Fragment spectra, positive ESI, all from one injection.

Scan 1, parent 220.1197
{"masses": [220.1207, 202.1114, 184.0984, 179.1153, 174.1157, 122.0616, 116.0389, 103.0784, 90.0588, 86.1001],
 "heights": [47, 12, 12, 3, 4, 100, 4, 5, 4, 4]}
Ion formula C9H18NO5+; adduct and structure open. This scan alone may not settle the call. Much of the strong signal is not assigned to this ion. Retention 0.5 min.

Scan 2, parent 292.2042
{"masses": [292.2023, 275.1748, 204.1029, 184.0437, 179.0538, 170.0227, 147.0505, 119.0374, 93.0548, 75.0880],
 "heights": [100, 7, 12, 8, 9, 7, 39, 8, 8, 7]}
Ion formula probably C16H26N3O2+. This scan alone may not settle the call. Retention 0.6 min.

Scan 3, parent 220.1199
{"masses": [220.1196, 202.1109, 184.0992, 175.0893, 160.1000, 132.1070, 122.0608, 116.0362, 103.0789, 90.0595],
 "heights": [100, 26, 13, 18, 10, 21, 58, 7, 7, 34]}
Ion formula C9H18NO5+; adduct and structure open. This scan alone may not settle the call. Retention 0.6 min.

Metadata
Sample origin: Homo sapiens
MS platform: impact
Time: day 6
Material: feces
Clinical group: healthy
Extract: ethanol-water (9:1)
Method: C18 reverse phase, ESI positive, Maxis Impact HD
Data set: Malawi Legume Study
